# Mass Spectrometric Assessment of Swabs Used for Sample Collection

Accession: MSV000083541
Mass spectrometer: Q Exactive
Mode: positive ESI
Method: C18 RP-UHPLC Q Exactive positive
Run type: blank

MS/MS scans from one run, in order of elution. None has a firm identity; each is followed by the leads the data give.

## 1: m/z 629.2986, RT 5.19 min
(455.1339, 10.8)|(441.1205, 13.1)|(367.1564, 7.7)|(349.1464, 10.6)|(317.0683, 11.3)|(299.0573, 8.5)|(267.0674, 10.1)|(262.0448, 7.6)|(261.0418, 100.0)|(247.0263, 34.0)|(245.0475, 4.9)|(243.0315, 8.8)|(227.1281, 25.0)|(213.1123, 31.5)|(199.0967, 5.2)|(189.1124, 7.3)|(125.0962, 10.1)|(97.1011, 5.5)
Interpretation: Low-mass fragments fit 97.1011 C7H13+. No confident formula. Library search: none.

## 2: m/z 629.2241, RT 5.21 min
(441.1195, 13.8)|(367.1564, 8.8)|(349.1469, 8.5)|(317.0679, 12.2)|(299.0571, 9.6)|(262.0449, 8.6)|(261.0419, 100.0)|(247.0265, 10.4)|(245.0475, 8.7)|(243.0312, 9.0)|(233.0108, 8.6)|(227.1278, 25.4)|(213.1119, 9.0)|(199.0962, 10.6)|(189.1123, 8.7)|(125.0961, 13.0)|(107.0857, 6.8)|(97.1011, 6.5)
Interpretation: Low-mass fragments fit 107.0857 C8H11+, 97.1011 C7H13+. No confident formula. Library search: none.

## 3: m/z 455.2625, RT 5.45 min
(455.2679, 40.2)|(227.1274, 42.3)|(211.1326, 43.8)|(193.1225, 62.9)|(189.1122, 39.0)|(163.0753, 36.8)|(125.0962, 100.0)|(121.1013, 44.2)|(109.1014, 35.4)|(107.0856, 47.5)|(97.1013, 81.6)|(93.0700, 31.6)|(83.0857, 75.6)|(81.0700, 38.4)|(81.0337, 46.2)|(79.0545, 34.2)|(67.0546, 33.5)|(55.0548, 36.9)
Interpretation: Low-mass fragments fit 109.1014 C8H13+, 107.0856 C8H11+, 97.1013 C7H13+, 93.0700 C7H9+, 83.0857 C6H11+, 81.0700 C6H9+, 81.0337 C5H5O+, 79.0545 C6H7+, 67.0546 C5H7+, 55.0548 C4H7+. Ranked ion formulas (unconfirmed): C24H39O8+ 0.48. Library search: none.

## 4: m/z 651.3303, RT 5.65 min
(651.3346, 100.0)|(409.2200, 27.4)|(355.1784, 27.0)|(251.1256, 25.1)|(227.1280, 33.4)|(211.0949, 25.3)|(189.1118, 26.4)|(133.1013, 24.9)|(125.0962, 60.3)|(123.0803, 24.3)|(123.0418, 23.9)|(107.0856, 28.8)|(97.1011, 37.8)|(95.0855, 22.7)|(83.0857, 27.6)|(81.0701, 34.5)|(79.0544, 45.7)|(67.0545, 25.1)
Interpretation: Low-mass fragments fit 107.0856 C8H11+, 97.1011 C7H13+, 95.0855 C7H11+, 83.0857 C6H11+, 81.0701 C6H9+, 79.0544 C6H7+, 67.0545 C5H7+. No confident formula. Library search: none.

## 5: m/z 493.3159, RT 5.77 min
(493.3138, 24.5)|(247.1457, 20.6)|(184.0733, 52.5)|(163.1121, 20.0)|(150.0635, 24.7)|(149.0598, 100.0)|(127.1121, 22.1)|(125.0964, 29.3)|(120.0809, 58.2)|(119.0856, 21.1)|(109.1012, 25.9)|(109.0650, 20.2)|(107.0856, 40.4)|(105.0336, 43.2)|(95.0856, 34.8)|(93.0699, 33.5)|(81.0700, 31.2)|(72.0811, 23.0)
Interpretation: Low-mass fragments fit 163.1121 C11H15O+, 127.1121 C8H15O+, 120.0809 C8H10N+, 119.0856 C9H11+, 109.1012 C8H13+, 109.0650 C7H9O+, 107.0856 C8H11+, 95.0856 C7H11+, 93.0699 C7H9+, 81.0700 C6H9+, 72.0811 C4H10N+. No confident formula. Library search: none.

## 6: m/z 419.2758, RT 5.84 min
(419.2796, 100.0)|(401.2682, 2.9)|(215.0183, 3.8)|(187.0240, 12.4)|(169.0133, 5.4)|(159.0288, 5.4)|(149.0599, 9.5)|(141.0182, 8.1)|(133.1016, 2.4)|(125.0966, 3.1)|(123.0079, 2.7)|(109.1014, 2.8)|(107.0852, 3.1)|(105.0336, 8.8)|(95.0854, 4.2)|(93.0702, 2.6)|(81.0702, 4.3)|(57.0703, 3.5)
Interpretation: Low-mass fragments fit 109.1014 C8H13+, 107.0852 C8H11+, 95.0854 C7H11+, 93.0702 C7H9+, 81.0702 C6H9+, 57.0703 C4H9+. No confident formula. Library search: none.

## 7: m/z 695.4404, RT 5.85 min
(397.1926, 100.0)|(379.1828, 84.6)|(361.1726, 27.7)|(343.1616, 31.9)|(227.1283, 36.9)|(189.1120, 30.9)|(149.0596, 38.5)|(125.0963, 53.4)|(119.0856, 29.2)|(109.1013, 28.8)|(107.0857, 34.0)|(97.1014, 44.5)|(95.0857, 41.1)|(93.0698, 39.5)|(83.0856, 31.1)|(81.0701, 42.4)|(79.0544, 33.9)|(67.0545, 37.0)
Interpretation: Low-mass fragments fit 119.0856 C9H11+, 109.1013 C8H13+, 107.0857 C8H11+, 97.1014 C7H13+, 95.0857 C7H11+, 93.0698 C7H9+, 83.0856 C6H11+, 81.0701 C6H9+, 79.0544 C6H7+, 67.0545 C5H7+. No confident formula. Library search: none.

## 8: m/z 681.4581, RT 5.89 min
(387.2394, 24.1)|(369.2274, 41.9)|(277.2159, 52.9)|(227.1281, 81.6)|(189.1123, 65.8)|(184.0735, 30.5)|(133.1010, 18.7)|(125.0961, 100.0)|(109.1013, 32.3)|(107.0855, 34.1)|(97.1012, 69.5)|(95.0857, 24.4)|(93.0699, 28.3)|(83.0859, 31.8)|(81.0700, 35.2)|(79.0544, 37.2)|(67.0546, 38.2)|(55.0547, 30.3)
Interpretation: Low-mass fragments fit 109.1013 C8H13+, 107.0855 C8H11+, 97.1012 C7H13+, 95.0857 C7H11+, 93.0699 C7H9+, 83.0859 C6H11+, 81.0700 C6H9+, 79.0544 C6H7+, 67.0546 C5H7+, 55.0547 C4H7+. Ranked ion formulas (unconfirmed): C38H65O10+ 0.40. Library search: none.

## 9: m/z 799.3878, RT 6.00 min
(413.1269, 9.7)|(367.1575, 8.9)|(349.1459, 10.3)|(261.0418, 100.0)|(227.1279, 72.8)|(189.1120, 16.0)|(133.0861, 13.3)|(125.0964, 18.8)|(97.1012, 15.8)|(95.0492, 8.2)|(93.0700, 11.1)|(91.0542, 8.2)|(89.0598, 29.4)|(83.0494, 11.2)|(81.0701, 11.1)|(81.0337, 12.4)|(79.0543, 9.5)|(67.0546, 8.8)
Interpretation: Low-mass fragments fit 97.1012 C7H13+, 95.0492 C6H7O+, 93.0700 C7H9+, 91.0542 C7H7+, 89.0598 C4H9O2+, 83.0494 C5H7O+, 81.0701 C6H9+, 81.0337 C5H5O+, 79.0543 C6H7+, 67.0546 C5H7+. No confident formula. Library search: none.

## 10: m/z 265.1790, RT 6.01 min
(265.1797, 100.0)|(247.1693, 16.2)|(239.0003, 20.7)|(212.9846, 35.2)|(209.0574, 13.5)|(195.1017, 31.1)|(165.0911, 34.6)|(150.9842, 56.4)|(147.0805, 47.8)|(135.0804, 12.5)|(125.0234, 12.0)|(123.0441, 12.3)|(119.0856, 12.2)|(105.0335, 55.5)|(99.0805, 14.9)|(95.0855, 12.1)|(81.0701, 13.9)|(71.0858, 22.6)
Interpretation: Ion formula probably C16H25O3+. Confidence 0.77.
Annotated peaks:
71.0858 = C5H11+
81.0701 = C6H9+
95.0855 = C7H11+
99.0805 = C6H11O+
105.0335 = C7H5O+
119.0856 = C9H11+
123.0441 = C7H7O2+
125.0234 = C6H5O3+
135.0804 = C9H11O+
147.0805 = C10H11O+
165.0911 = C10H13O2+
195.1017 = C11H15O3+ (C5H10 lost)
247.1693 = C16H23O2+ (H2O lost)
265.1797 = precursor

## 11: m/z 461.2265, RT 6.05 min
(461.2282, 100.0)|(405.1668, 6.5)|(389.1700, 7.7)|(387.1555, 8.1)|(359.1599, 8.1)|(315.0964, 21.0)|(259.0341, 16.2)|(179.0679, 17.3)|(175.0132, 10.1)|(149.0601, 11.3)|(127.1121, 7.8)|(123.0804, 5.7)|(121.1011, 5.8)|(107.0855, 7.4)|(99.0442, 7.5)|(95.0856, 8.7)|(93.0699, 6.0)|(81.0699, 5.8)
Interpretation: Ion formula probably C20H39NaO8P+. Another ion of the same compound would help confirm this. Confidence 0.73.
Annotated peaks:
81.0699 = C6H9+
93.0699 = C7H9+
95.0856 = C7H11+
99.0442 = C5H7O2+
107.0855 = C8H11+
127.1121 = C8H15O+
149.0601 = C9H9O2+
175.0132 = C4H9NaO4P+
179.0679 = C8H12NaO3+
259.0341 = C8H13NaO6P+
315.0964 = C12H21NaO6P+
359.1599 = C15H29NaO6P+
387.1555 = C16H29NaO7P+ (C4H10O lost)
389.1700 = C16H31NaO7P+ (C4H8O lost)
405.1668 = C16H31NaO8P+ (C4H8 lost)
461.2282 = precursor

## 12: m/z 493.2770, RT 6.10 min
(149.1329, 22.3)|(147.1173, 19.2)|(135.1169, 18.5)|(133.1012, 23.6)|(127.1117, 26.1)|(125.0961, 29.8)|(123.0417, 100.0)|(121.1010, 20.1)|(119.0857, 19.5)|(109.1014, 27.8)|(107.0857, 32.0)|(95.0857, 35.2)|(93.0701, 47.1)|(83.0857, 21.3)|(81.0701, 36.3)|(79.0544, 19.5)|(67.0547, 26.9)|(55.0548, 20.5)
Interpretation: Low-mass fragments fit 149.1329 C11H17+, 147.1173 C11H15+, 135.1169 C10H15+, 127.1117 C8H15O+, 119.0857 C9H11+, 109.1014 C8H13+, 107.0857 C8H11+, 95.0857 C7H11+, 93.0701 C7H9+, 83.0857 C6H11+, 81.0701 C6H9+, 79.0544 C6H7+, 67.0547 C5H7+, 55.0548 C4H7+. Ranked ion formulas (unconfirmed): C25H42NaO8+ 0.26. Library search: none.

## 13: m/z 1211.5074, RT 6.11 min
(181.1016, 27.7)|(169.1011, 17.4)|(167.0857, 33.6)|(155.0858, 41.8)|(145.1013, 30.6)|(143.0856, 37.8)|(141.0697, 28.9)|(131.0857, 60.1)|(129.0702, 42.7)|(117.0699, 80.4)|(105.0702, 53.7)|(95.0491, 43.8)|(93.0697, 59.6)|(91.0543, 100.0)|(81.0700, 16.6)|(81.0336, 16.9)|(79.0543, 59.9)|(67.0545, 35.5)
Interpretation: Low-mass fragments fit 169.1011 C13H13+, 155.0858 C12H11+, 145.1013 C11H13+, 143.0856 C11H11+, 141.0697 C11H9+, 131.0857 C10H11+, 129.0702 C10H9+, 117.0699 C9H9+, 105.0702 C8H9+, 95.0491 C6H7O+, 93.0697 C7H9+, 91.0543 C7H7+, 81.0700 C6H9+, 81.0336 C5H5O+, 79.0543 C6H7+, 67.0545 C5H7+. No confident formula. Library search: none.

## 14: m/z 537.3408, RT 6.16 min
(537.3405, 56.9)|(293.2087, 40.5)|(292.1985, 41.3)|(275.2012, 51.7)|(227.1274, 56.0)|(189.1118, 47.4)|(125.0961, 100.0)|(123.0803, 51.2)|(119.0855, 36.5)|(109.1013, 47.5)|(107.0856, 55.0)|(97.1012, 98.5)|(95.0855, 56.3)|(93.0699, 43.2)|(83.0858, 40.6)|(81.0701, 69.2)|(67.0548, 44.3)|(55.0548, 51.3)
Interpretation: Low-mass fragments fit 119.0855 C9H11+, 109.1013 C8H13+, 107.0856 C8H11+, 97.1012 C7H13+, 95.0855 C7H11+, 93.0699 C7H9+, 83.0858 C6H11+, 81.0701 C6H9+, 67.0548 C5H7+, 55.0548 C4H7+. No confident formula. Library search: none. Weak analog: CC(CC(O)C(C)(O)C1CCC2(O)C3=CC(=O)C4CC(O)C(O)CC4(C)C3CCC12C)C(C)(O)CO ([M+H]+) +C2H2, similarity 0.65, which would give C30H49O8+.

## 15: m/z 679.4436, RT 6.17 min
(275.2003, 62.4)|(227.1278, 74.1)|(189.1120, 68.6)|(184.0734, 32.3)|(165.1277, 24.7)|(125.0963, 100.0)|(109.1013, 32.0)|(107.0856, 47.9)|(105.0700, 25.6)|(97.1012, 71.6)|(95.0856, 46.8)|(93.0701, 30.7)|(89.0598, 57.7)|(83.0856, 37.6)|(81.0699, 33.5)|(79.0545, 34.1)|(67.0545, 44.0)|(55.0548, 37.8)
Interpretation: Low-mass fragments fit 165.1277 C11H17O+, 109.1013 C8H13+, 107.0856 C8H11+, 105.0700 C8H9+, 97.1012 C7H13+, 95.0856 C7H11+, 93.0701 C7H9+, 89.0598 C4H9O2+, 83.0856 C6H11+, 81.0699 C6H9+, 79.0545 C6H7+, 67.0545 C5H7+, 55.0548 C4H7+. Ranked ion formulas (unconfirmed): C38H63O10+ 0.10. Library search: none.

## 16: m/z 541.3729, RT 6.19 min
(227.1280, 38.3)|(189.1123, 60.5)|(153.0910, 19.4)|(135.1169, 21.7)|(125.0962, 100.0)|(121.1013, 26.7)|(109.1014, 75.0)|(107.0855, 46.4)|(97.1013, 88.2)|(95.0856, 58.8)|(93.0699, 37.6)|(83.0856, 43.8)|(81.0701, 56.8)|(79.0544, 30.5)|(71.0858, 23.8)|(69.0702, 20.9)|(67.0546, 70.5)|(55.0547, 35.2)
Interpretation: Ion formula probably C30H53O8+.
Annotated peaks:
55.0547 = C4H7+
67.0546 = C5H7+
69.0702 = C5H9+
71.0858 = C5H11+
79.0544 = C6H7+
81.0701 = C6H9+
83.0856 = C6H11+
93.0699 = C7H9+
95.0856 = C7H11+
97.1013 = C7H13+
107.0855 = C8H11+
109.1014 = C8H13+
135.1169 = C10H15+
153.0910 = C9H13O2+
189.1123 = C9H17O4+
227.1280 = C12H19O4+

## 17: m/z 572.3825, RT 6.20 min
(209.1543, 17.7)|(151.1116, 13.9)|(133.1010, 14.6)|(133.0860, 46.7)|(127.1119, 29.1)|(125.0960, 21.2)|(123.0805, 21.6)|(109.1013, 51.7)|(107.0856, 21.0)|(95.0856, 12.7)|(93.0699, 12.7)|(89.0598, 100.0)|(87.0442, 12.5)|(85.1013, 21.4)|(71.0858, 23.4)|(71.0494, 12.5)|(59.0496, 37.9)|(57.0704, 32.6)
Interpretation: Low-mass fragments fit 151.1116 C10H15O+, 127.1119 C8H15O+, 109.1013 C8H13+, 107.0856 C8H11+, 95.0856 C7H11+, 93.0699 C7H9+, 89.0598 C4H9O2+, 87.0442 C4H7O2+, 85.1013 C6H13+, 71.0858 C5H11+, 71.0494 C4H7O+, 59.0496 C3H7O+, 57.0704 C4H9+. No confident formula. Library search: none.

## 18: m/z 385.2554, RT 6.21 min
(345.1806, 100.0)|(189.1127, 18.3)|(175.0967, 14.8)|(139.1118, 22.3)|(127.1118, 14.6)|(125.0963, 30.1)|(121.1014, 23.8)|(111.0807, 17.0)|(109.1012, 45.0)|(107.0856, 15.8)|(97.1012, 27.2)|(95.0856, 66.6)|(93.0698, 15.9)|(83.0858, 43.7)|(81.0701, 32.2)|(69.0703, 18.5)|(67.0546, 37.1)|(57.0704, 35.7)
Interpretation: Low-mass fragments fit 139.1118 C9H15O+, 127.1118 C8H15O+, 111.0807 C7H11O+, 109.1012 C8H13+, 107.0856 C8H11+, 97.1012 C7H13+, 95.0856 C7H11+, 93.0698 C7H9+, 83.0858 C6H11+, 81.0701 C6H9+, 69.0703 C5H9+, 67.0546 C5H7+, 57.0704 C4H9+. No confident formula. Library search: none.

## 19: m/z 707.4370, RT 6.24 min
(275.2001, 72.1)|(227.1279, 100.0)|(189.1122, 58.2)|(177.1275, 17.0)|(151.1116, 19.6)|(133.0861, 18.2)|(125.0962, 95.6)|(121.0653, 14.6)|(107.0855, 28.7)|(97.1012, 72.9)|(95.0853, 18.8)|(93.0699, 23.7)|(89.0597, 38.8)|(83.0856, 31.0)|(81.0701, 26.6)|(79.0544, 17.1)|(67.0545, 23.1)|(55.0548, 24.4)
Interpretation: Low-mass fragments fit 151.1116 C10H15O+, 121.0653 C8H9O+, 107.0855 C8H11+, 97.1012 C7H13+, 95.0853 C7H11+, 93.0699 C7H9+, 89.0597 C4H9O2+, 83.0856 C6H11+, 81.0701 C6H9+, 79.0544 C6H7+, 67.0545 C5H7+, 55.0548 C4H7+. Ranked ion formulas (unconfirmed): C39H63O11+ 0.35. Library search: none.

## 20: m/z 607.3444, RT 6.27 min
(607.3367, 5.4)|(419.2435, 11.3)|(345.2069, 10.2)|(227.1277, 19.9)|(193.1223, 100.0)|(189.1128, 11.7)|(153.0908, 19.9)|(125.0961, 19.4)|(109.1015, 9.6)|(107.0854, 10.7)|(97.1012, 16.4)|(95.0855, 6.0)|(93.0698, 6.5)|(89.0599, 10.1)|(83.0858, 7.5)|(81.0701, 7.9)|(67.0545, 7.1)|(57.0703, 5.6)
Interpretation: Low-mass fragments fit 109.1015 C8H13+, 107.0854 C8H11+, 97.1012 C7H13+, 95.0855 C7H11+, 93.0698 C7H9+, 89.0599 C4H9O2+, 83.0858 C6H11+, 81.0701 C6H9+, 67.0545 C5H7+, 57.0703 C4H9+. Ranked ion formulas (unconfirmed): C33H51O10+ 0.17; C31H52NaO10+ 0.09. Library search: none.

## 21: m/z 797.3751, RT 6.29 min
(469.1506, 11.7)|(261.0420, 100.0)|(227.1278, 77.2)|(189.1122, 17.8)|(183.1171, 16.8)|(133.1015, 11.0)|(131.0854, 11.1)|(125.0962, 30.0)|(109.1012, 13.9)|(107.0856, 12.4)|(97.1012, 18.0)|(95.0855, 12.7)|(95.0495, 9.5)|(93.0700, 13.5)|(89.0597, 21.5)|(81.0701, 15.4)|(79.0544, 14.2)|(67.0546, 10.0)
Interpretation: Low-mass fragments fit 131.0854 C10H11+, 109.1012 C8H13+, 107.0856 C8H11+, 97.1012 C7H13+, 95.0855 C7H11+, 95.0495 C6H7O+, 93.0700 C7H9+, 89.0597 C4H9O2+, 81.0701 C6H9+, 79.0544 C6H7+, 67.0546 C5H7+. No confident formula. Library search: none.

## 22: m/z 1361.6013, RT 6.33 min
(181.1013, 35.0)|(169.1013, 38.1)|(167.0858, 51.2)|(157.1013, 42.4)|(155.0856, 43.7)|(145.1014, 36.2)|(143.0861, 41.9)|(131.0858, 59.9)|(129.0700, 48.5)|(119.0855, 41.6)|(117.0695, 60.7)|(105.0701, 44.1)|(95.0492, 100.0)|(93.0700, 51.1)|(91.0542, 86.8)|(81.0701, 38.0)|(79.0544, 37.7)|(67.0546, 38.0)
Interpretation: Low-mass fragments fit 169.1013 C13H13+, 157.1013 C12H13+, 155.0856 C12H11+, 145.1014 C11H13+, 143.0861 C11H11+, 131.0858 C10H11+, 129.0700 C10H9+, 119.0855 C9H11+, 117.0695 C9H9+, 105.0701 C8H9+, 95.0492 C6H7O+, 93.0700 C7H9+, 91.0542 C7H7+, 81.0701 C6H9+, 79.0544 C6H7+, 67.0546 C5H7+. No confident formula. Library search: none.

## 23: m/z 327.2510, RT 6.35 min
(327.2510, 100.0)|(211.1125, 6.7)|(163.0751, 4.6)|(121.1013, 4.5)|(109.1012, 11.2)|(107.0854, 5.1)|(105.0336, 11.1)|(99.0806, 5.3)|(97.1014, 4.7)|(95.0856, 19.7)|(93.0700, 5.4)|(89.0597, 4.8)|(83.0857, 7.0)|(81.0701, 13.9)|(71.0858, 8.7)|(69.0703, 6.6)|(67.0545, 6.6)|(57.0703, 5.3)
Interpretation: Low-mass fragments fit 109.1012 C8H13+, 107.0854 C8H11+, 99.0806 C6H11O+, 97.1014 C7H13+, 95.0856 C7H11+, 93.0700 C7H9+, 89.0597 C4H9O2+, 83.0857 C6H11+, 81.0701 C6H9+, 71.0858 C5H11+, 69.0703 C5H9+, 67.0545 C5H7+, 57.0703 C4H9+. No confident formula. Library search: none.

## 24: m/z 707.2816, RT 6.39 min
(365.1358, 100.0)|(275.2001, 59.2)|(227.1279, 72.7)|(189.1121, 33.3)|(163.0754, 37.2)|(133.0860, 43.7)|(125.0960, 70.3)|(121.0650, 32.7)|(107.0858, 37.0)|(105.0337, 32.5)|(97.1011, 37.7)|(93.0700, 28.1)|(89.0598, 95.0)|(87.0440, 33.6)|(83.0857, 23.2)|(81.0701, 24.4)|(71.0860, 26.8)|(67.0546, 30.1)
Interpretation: Ion formula probably C40H44NaO10+. Another ion of the same compound would help confirm this. Confidence 0.67.
Annotated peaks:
67.0546 = C5H7+
71.0860 = C5H11+
81.0701 = C6H9+
83.0857 = C6H11+
87.0440 = C4H7O2+
93.0700 = C7H9+
97.1011 = C7H13+
105.0337 = C7H5O+
107.0858 = C8H11+
121.0650 = C8H9O+
163.0754 = C10H11O2+
189.1121 = C9H17O4+
227.1279 = C12H19O4+
275.2001 = C18H27O2+
365.1358 = C20H22NaO5+

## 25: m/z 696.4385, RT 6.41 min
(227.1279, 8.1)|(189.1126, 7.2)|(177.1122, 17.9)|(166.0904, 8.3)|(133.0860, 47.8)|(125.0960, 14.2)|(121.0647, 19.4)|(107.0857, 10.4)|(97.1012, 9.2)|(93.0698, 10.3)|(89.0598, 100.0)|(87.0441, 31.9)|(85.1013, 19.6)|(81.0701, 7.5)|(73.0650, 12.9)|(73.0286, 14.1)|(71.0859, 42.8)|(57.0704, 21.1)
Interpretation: Low-mass fragments fit 121.0647 C8H9O+, 107.0857 C8H11+, 97.1012 C7H13+, 93.0698 C7H9+, 89.0598 C4H9O2+, 87.0441 C4H7O2+, 85.1013 C6H13+, 81.0701 C6H9+, 73.0650 C4H9O+, 73.0286 C3H5O2+, 71.0859 C5H11+, 57.0704 C4H9+. No confident formula. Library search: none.
